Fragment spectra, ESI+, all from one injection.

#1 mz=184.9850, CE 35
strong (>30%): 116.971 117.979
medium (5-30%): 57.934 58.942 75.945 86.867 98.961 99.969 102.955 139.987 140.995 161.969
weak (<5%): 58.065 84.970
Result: Likely inorganic or metal-containing ion. Estimated probability 0.80. Elutes at 8.4 min.

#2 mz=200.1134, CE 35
strong (>30%): 57.070 [C4H9+] 70.065 [C4H8N+] 98.060 [C5H8NO+] 99.018 [C3H3N2O2+] 113.070 [C5H9N2O+] 141.065 [C6H9N2O2+] 183.087 [C7H11N4O2+] 200.113 [C7H14N5O2+ precursor]
medium (5-30%): 70.067 74.096 [C4H12N+] 158.092 [C6H12N3O2+] 180.093
Result: C7H14N5O2+; most likely C7H13N5O2 as [M+H]+. No structure assigned. Estimated probability 0.74. The spectrum may be mixed. Elutes at 8.5 min.
Candidates for C7H13N5O2 [M+H]+, with the chance of each: 2-[3-(2,5-dioxoimidazolidin-4-yl)propyl]guanidine, NC(N)=NCCCC1NC(=O)NC1=O (0.30) | something else (0.70)

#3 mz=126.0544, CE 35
strong (>30%): 126.054 [C6H8NO2+ precursor]
medium (5-30%): 53.038 [C4H5+] 56.049 [C3H6N+] 56.964 71.012 [C3H3O2+] 80.049 [C5H6N+] 81.033 [C5H5O+] 84.959 102.970 108.044 [C6H6NO+]
weak (<5%): 54.034 [C3H4N+] 70.065 [C4H8N+] 83.924 109.028 [C6H5O2+]
Result: C6H8NO2+; most likely C6H7NO2 as [M+H]+. No structure assigned. Estimated probability 0.79. Elutes at 8.5 min.
Candidates for C6H7NO2 [M+H]+, with the chance of each: 7-methyl-4H-1,4-oxazepin-5-one, CC1=CC(=O)NC=CO1 (0.09) | 2-methyl-4H-1,4-oxazepin-5-one, CC1=CNC(=O)C=CO1 (0.06) | Cc1occc(=O)c1N (in silico) (0.04) | 2-methyl-1,4-oxazepin-6-ol, CC1=CN=CC(O)=CO1 (0.03) | Cc1c(N)occc1=O (in silico) (0.03) | something else (0.75)

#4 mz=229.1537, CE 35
strong (>30%): 70.065 [C4H8N+] 229.154 [C11H21N2O3+ precursor]
medium (5-30%): 58.065 [C3H8N+] 60.080 [C3H10N+] 142.085 [C7H12NO2+] 172.864
weak (<5%): 142.853 159.873
Result: [M]+ of C11H21N2O3; best candidate, uncertain: Tmap, CC(C(=O)N1CCCC1C(=O)[O-])[N+](C)(C)C. Class: Carboxylic acids and derivatives. Estimated probability 0.67. Elutes at 8.5 min.
Candidates for C11H20N2O3 [M]+, with the chance of each: Tmap, CC(C(=O)N1CCCC1C(=O)[O-])[N+](C)(C)C (0.67) | something else (0.33)

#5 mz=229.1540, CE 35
strong (>30%): 70.065 [C4H8N+] 142.085 [C7H12NO2+] 229.154 [C11H21N2O3+ precursor]
medium (5-30%): 58.065 [C3H8N+] 60.080 [C3H10N+]
weak (<5%): 55.017 77.007 91.012 96.080 [C6H10N+] 110.084 114.054 [C5H8NO2+] 114.091 [C6H12NO+] 116.070 [C5H10NO2+] 124.075 [C7H10NO+]
Result: [M]+ of C11H21N2O3; best candidate, uncertain: Tmap, CC(C(=O)N1CCCC1C(=O)[O-])[N+](C)(C)C. Class: Carboxylic acids and derivatives. Estimated probability 0.69. Elutes at 8.6 min.
Candidates for C11H20N2O3 [M]+, with the chance of each: Tmap, CC(C(=O)N1CCCC1C(=O)[O-])[N+](C)(C)C (0.69) | something else (0.31)

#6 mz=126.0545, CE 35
strong (>30%): 126.054 [C6H8NO2+ precursor]
medium (5-30%): 53.038 [C4H5+] 56.049 [C3H6N+] 56.964 71.012 [C3H3O2+] 80.049 [C5H6N+] 81.033 [C5H5O+] 84.959 102.970 108.044 [C6H6NO+]
weak (<5%): 55.054 [C4H7+] 70.065 [C4H8N+] 98.060 [C5H8NO+] 99.019
Result: C6H8NO2+; most likely C6H7NO2 as [M+H]+. No structure assigned. Estimated probability 0.79. Elutes at 8.4 min.
Candidates for C6H7NO2 [M+H]+, with the chance of each: 7-methyl-4H-1,4-oxazepin-5-one, CC1=CC(=O)NC=CO1 (0.09) | 2-methyl-4H-1,4-oxazepin-5-one, CC1=CNC(=O)C=CO1 (0.06) | Cc1occc(=O)c1N (in silico) (0.04) | 2-methyl-1,4-oxazepin-6-ol, CC1=CN=CC(O)=CO1 (0.03) | Cc1c(N)occc1=O (in silico) (0.03) | something else (0.75)

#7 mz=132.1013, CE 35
strong (>30%): 86.096 [C5H12N+]
medium (5-30%): 60.055 60.905 69.044 69.069 [C5H9+] 72.044 [C3H6NO+] 72.080 [C4H10N+] 74.067 84.008 95.969 100.092 114.066
Result: C6H14NO2+; most likely C6H13NO2 as [M+H]+. No structure assigned. Class: Carboxylic acids and derivatives. This scan alone may not settle the call. Estimated probability 0.84. Elutes at 8.5 min.
Candidates for C6H13NO2 [M+H]+, with the chance of each: Leucine, CC(C)CC(N)C(=O)O (0.33) | Isoleucine, CCC(C)C(N)C(=O)O (0.08) | Norleucine, CCCCC(N)C(=O)O (0.06) | something else (0.53)

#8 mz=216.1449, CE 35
strong (>30%): 70.065 [C4H8N+] 71.049 [C4H7O+] 72.080 [C4H10N+] 112.075 [C6H10NO+] 129.102 [C6H13N2O+] 157.097 [C7H13N2O2+] 171.123 [C7H15N4O+] 216.145 [C8H18N5O2+ precursor]
medium (5-30%): 60.923 63.948 65.908 72.071 83.085 135.825
Result: C8H18N5O2+; most likely C8H17N5O2 as [M+H]+. No structure assigned. This scan alone may not settle the call. Estimated probability 0.93. Elutes at 8.4 min.
Candidates for C8H17N5O2 [M+H]+, with the chance of each: CNC(=O)C(CCCNC(=N)N)NC=O (in silico) (0.11) | 2-acetamido-5-(diaminomethylideneamino)pentanamide, CC(=O)NC(CCCN=C(N)N)C(N)=O (0.10) | something else (0.79)

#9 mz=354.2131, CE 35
strong (>30%): 70.065 [C4H8N+] 72.080 [C4H10N+] 127.086 [C6H11N2O+] 129.102 [C6H13N2O+]
medium (5-30%): 78.094 88.875 111.073 146.945 163.001 166.110 258.892 290.759 351.152
Result: C16H28N5O4+; most likely C16H27N5O4 as [M+H]+. No structure assigned. This scan alone may not settle the call. Estimated probability 0.88. Elutes at 8.5 min.
Candidates for C16H27N5O4 [M+H]+, with the chance of each: CC(NC(=O)C1CCCN1C(=O)CN)C(=O)NCC(=O)N1CCCC1 (in silico) (0.07) | CNC(=O)C1CCCN1C(=O)C(C)NC(=O)C1CCCN1C(=O)CN (in silico) (0.03) | something else (0.90)

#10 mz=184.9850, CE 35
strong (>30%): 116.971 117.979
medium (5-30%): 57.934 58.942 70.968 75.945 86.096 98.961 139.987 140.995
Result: Likely inorganic or metal-containing ion. Estimated probability 0.80. Elutes at 8.6 min.

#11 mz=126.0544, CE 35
strong (>30%): 126.054 [C6H8NO2+ precursor]
medium (5-30%): 53.038 [C4H5+] 56.049 [C3H6N+] 56.964 71.012 [C3H3O2+] 81.033 [C5H5O+] 84.959 108.044 [C6H6NO+]
weak (<5%): 54.034 [C3H4N+] 80.049 [C5H6N+] 102.970 103.129 109.028 [C6H5O2+] 116.858
Result: C6H8NO2+; most likely C6H7NO2 as [M+H]+. No structure assigned. Estimated probability 0.79. Elutes at 8.4 min.
Candidates for C6H7NO2 [M+H]+, with the chance of each: 7-methyl-4H-1,4-oxazepin-5-one, CC1=CC(=O)NC=CO1 (0.09) | 2-methyl-4H-1,4-oxazepin-5-one, CC1=CNC(=O)C=CO1 (0.06) | Cc1occc(=O)c1N (in silico) (0.04) | 2-methyl-1,4-oxazepin-6-ol, CC1=CN=CC(O)=CO1 (0.03) | Cc1c(N)occc1=O (in silico) (0.03) | something else (0.75)

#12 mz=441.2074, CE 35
strong (>30%): 70.065 [C4H8N+]
medium (5-30%): 188.102 [C7H14N3O3+] 223.134 308.113 [C16H14N5O2+]
Result: Best ion formula, uncertain: C18H29N6O7+. This ion alone may not settle the call. Estimated probability 0.71. Elutes at 8.6 min.

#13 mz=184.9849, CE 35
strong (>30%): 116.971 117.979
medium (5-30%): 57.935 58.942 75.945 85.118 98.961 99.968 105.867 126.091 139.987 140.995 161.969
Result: Likely inorganic or metal-containing ion. Estimated probability 0.80. Elutes at 8.5 min.

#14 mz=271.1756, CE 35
strong (>30%): 70.065 [C4H8N+] 72.080 [C4H10N+] 127.086 [C6H11N2O+] 129.102 [C6H13N2O+] 155.081 [C7H11N2O2+]
medium (5-30%): 56.080 215.861 250.889
Result: C12H23N4O3+; most likely C12H22N4O3 as [M+H]+. No structure assigned. Estimated probability 0.88. Elutes at 8.5 min.
Candidates for C12H22N4O3 [M+H]+, with the chance of each: CC(C)C(NC(=O)CNC(=O)C1CCCN1)C(N)=O (in silico) (0.09) | CC(C)C(NC(=O)C1CCCN1C(=O)CN)C(N)=O (in silico) (0.06) | something else (0.85)

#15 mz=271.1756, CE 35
strong (>30%): 72.080 [C4H10N+] 82.917 86.925 129.101 [C6H13N2O+] 132.826
Result: C12H23N4O3+; most likely C12H22N4O3 as [M+H]+. No structure assigned. This scan alone may not settle the call. Estimated probability 0.82. The spectrum may be mixed. Elutes at 8.5 min.
Candidates for C12H22N4O3 [M+H]+, with the chance of each: CC(C)C(NC(=O)CNC(=O)C1CCCN1)C(N)=O (in silico) (0.07) | CC(C)C(NC(=O)C1CCCN1C(=O)CN)C(N)=O (in silico) (0.05) | something else (0.88)

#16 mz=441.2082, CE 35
strong (>30%): 70.065 [C4H8N+] 296.123 [C13H18N3O5+] 367.161
medium (5-30%): 114.054 [C5H8NO2+] 140.068 141.102 [C7H13N2O+] 142.049 [C6H8NO3+] 181.060 [C8H9N2O3+] 243.144 [C10H19N4O3+] 268.128 [C12H18N3O4+] 339.165 [C15H23N4O5+] 423.196 [C18H27N6O6+] 424.182
Result: Best ion formula, uncertain: C18H29N6O7+. This ion alone may not settle the call. Estimated probability 0.55. Elutes at 8.5 min.

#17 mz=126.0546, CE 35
strong (>30%): 126.054 [C6H8NO2+ precursor]
medium (5-30%): 53.038 [C4H5+] 54.033 [C3H4N+] 56.964 80.049 [C5H6N+] 81.033 [C5H5O+] 84.959 108.044 [C6H6NO+]
weak (<5%): 55.054 [C4H7+] 56.049 [C3H6N+] 70.065 [C4H8N+] 71.013 [C3H3O2+] 98.096 102.970
Result: C6H8NO2+; most likely C6H7NO2 as [M+H]+. No structure assigned. Estimated probability 0.79. Elutes at 8.6 min.
Candidates for C6H7NO2 [M+H]+, with the chance of each: 7-methyl-4H-1,4-oxazepin-5-one, CC1=CC(=O)NC=CO1 (0.09) | 2-methyl-4H-1,4-oxazepin-5-one, CC1=CNC(=O)C=CO1 (0.06) | Cc1occc(=O)c1N (in silico) (0.04) | 2-methyl-1,4-oxazepin-6-ol, CC1=CN=CC(O)=CO1 (0.03) | Cc1c(N)occc1=O (in silico) (0.03) | something else (0.75)

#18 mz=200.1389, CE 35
strong (>30%): 57.070 [C4H9+] 70.065 [C4H8N+] 86.060 [C4H8NO+]
medium (5-30%): 61.034 71.085 [C5H11+] 71.993 74.096 [C4H12N+] 100.020 107.849 109.051 [C6H7NO+•] 162.988 190.954 194.117
Result: Best ion formula, uncertain: C9H18N3O2+. Estimated probability 0.71. The spectrum may be mixed. Elutes at 8.6 min.

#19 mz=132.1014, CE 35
strong (>30%): 86.096 [C5H12N+]
medium (5-30%): 58.065 [C3H8N+] 69.069 [C5H9+] 132.101 [C6H14NO2+ precursor]
weak (<5%): 57.057 59.073
Result: [M+H]+ of C6H13NO2; a weak lead is Isoleucine, CCC(C)C(N)C(=O)O or something close to it. Class: Carboxylic acids and derivatives. Estimated probability 0.52. Elutes at 8.4 min.
Candidates for C6H13NO2 [M+H]+, with the chance of each: Isoleucine, CCC(C)C(N)C(=O)O (0.52) | Leucine, CC(C)CC(N)C(=O)O (0.09) | Norleucine, CCCCC(N)C(=O)O (0.03) | something else (0.36)

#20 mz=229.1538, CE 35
strong (>30%): 70.065 [C4H8N+] 229.154 [C11H21N2O3+ precursor]
medium (5-30%): 58.065 [C3H8N+] 142.085 [C7H12NO2+]
weak (<5%): 55.907 59.072 60.080 [C3H10N+] 96.080 [C6H10N+] 114.054 [C5H8NO2+] 123.144 124.075 [C7H10NO+]
Result: [M]+ of C11H21N2O3; best candidate, uncertain: Tmap, CC(C(=O)N1CCCC1C(=O)[O-])[N+](C)(C)C. Class: Carboxylic acids and derivatives. Estimated probability 0.69. Elutes at 8.5 min.
Candidates for C11H20N2O3 [M]+, with the chance of each: Tmap, CC(C(=O)N1CCCC1C(=O)[O-])[N+](C)(C)C (0.69) | something else (0.31)

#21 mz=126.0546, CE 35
strong (>30%): 126.054 [C6H8NO2+ precursor]
medium (5-30%): 53.038 [C4H5+] 56.964 71.012 [C3H3O2+] 80.049 [C5H6N+] 81.033 [C5H5O+] 84.959 102.970 108.044 [C6H6NO+]
weak (<5%): 54.034 [C3H4N+] 55.054 [C4H7+] 56.049 [C3H6N+] 57.033 [C3H5O+] 70.065 [C4H8N+]
Result: C6H8NO2+; most likely C6H7NO2 as [M+H]+. No structure assigned. Estimated probability 0.79. Elutes at 8.6 min.
Candidates for C6H7NO2 [M+H]+, with the chance of each: 7-methyl-4H-1,4-oxazepin-5-one, CC1=CC(=O)NC=CO1 (0.09) | 2-methyl-4H-1,4-oxazepin-5-one, CC1=CNC(=O)C=CO1 (0.06) | Cc1occc(=O)c1N (in silico) (0.04) | 2-methyl-1,4-oxazepin-6-ol, CC1=CN=CC(O)=CO1 (0.03) | Cc1c(N)occc1=O (in silico) (0.03) | something else (0.75)

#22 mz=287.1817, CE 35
strong (>30%): 70.065 [C4H8N+] 287.181 [C11H23N6O3+ precursor]
medium (5-30%): 100.063 100.967 140.081 [C6H10N3O+] 179.191 179.873 228.134 [C10H18N3O3+] 234.014
Result: Best ion formula, uncertain: C11H23N6O3+. This ion alone may not settle the call. Estimated probability 0.63. Elutes at 8.5 min.

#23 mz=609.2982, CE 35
strong (>30%): 89.059 [C4H9O2+] 186.123 [C8H16N3O2+] 296.123 367.160 424.182 [C20H28N2O8+•]
medium (5-30%): 79.019 169.097 [C8H13N2O2+] 300.095 [C13H12N6O3+•] 339.166 348.654 380.716 463.767 589.990
Result: Best ion formula, uncertain: C26H41N8O9+. This scan alone may not settle the call. Estimated probability 0.70. Elutes at 8.5 min.

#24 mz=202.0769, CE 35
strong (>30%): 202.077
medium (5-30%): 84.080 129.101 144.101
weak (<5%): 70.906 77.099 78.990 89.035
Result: Formula: undetermined. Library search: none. Elutes at 8.6 min.

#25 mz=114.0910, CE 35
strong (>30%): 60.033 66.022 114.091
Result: Ion formula C6H12NO+; adduct and structure open. This scan alone may not settle the call. Elutes at 8.4 min.

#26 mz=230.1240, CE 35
strong (>30%): 70.065 [C4H8N+] 86.060 [C4H8NO+] 97.028 [C5H5O2+] 111.055 [C5H7N2O+] 125.071 [C6H9N2O+] 126.055 [C6H8NO2+] 128.081 [C5H10N3O+] 130.862 142.085 143.089 153.065 [C7H9N2O2+] 170.092 [C7H12N3O2+] 195.088 [C8H11N4O2+] 230.124 [C8H16N5O3+ precursor]
Result: Best ion formula, uncertain: C8H16N5O3+. This scan alone may not settle the call. Estimated probability 0.82. Elutes at 8.6 min.
Candidates for C8H15N5O3 [M+H]+, with the chance of each: N=C(N)NCC1CC1(N)C(=O)NCC(=O)O (in silico) (0.10) | something else (0.90)

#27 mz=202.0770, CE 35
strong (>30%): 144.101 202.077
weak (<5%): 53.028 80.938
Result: Best ion formula, uncertain: C2H12N5O6+. May be an in-source fragment. Elutes at 8.5 min.

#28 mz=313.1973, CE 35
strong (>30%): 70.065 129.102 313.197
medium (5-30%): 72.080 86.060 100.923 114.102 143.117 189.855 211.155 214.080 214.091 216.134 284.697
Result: Formula: undetermined. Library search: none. Elutes at 8.6 min.

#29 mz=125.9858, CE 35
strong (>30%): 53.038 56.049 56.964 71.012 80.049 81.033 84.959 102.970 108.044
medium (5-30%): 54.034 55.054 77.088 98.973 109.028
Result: Formula: undetermined. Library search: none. The spectrum may be mixed. Elutes at 8.5 min.

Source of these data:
Source: Homo sapiens
MS platform: Obitrap ID-X Tribrid
Sample: time: 834 days post-mortem; material: tibial bone; method: HILIC, positive ESI, metabolomics; clinical group: deceased body donor; decomposition stage: Skeletonised
Study: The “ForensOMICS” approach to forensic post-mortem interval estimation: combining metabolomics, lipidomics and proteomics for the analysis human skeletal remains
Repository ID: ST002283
